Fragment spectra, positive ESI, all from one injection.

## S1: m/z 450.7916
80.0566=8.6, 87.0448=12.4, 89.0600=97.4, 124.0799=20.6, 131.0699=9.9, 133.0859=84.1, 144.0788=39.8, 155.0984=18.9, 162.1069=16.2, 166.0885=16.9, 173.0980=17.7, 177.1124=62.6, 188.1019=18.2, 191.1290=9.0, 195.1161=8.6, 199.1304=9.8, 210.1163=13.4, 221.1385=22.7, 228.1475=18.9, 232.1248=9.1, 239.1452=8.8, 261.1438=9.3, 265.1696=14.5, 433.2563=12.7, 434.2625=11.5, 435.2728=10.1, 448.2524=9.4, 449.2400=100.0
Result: Fragments with one fitting formula: 131.0699 C6H11O3+, 89.0600 C4H9O2+. Often a marker: 89.0600 (polyethylene glycol unit); isomers are possible. Retention 206 s.

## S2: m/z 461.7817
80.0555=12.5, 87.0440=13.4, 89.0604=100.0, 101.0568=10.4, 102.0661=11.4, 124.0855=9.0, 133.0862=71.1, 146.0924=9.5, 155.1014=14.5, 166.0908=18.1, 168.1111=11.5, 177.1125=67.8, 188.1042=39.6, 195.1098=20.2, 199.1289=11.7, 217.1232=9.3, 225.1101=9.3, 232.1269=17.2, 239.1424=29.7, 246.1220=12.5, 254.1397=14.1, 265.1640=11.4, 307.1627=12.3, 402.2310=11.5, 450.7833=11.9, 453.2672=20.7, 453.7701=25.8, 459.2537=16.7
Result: Fragments with one fitting formula: 146.0924 C5H12N3O2+, 102.0661 C3H8N3O+, 87.0440 C4H7O2+. Retention 206 s.

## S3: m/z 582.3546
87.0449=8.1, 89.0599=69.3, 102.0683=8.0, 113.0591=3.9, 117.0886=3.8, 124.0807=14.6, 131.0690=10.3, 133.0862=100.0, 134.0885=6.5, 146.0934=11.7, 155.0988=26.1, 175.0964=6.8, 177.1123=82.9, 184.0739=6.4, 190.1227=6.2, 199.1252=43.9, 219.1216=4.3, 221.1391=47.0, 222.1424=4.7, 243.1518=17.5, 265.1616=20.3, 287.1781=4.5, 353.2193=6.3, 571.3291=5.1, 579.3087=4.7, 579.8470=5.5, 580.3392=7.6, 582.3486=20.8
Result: Fragments with one fitting formula: 89.0599 C4H9O2+. Often a marker: 89.0599 (polyethylene glycol unit); isomers are possible. Retention 206 s.

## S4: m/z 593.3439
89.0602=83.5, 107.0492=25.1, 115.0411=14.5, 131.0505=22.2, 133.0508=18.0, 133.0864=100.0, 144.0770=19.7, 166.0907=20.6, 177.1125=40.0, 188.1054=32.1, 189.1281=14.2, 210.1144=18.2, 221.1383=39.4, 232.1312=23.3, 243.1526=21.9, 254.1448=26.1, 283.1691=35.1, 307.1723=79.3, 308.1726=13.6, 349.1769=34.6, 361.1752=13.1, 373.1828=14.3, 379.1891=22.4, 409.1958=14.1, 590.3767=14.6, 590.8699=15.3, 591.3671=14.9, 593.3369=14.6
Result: Fragments with one fitting formula: 144.0770 C5H10N3O2+, 133.0508 C6H5N4+, 107.0492 C7H7O+, 89.0602 C4H9O2+. Often a marker: 89.0602 (polyethylene glycol unit); isomers are possible. Retention 206 s.

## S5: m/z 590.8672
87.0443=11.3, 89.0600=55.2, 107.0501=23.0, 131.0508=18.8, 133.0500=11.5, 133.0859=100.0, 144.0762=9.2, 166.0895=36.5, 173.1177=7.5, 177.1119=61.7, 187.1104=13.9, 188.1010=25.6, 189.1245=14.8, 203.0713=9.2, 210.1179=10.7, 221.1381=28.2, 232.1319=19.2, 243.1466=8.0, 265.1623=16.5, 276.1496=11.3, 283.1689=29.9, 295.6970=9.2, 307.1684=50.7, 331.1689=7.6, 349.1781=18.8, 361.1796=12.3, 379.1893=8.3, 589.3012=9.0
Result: Fragments with one fitting formula: 173.1177 C9H17O3+, 89.0600 C4H9O2+, 87.0443 C4H7O2+. Often a marker: 89.0600 (polyethylene glycol unit); isomers are possible. Retention 206 s.

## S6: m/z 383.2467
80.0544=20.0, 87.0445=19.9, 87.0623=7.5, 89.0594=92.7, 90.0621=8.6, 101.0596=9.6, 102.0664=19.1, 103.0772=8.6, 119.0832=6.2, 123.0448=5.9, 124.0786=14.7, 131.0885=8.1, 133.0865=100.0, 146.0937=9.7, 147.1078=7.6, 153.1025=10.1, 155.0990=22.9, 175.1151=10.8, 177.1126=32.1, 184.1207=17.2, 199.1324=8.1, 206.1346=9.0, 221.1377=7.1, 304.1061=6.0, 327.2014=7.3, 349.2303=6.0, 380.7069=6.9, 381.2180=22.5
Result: Likely formula C17H32O8 ([M+NH4]+, ion C17H36NO8+). What was isolated is the M+1 isotope of that ion. Estimated probability 0.75. Retention 207 s.

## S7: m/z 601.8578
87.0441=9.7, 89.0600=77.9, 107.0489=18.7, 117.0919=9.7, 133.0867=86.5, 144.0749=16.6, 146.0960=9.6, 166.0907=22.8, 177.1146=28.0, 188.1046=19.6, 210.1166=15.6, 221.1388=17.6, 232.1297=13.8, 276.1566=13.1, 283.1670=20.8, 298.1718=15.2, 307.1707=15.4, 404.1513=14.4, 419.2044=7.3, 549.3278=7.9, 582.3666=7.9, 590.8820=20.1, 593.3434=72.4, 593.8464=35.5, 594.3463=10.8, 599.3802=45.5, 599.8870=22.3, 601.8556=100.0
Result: Fragments with one fitting formula: 146.0960 C10H12N+, 107.0489 C7H7O+, 89.0600 C4H9O2+, 87.0441 C4H7O2+. Often a marker: 89.0600 (polyethylene glycol unit); isomers are possible. Retention 207 s.

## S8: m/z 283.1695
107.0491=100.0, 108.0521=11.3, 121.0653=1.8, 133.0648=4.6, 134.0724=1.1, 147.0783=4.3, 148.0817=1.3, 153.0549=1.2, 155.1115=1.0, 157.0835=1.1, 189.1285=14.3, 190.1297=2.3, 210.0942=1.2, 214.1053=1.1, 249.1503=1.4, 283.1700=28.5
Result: Likely formula C19H22O2 ([M+H]+, ion C19H23O2+). This scan alone may not settle the call. Estimated probability 0.73. Retention 207 s.
Peak formulas, by exact mass: 107.0491 C7H7O+ loss of C12H16O | 133.0648 C9H9O+ loss of C10H14O | 283.1700 C19H23O2+ precursor
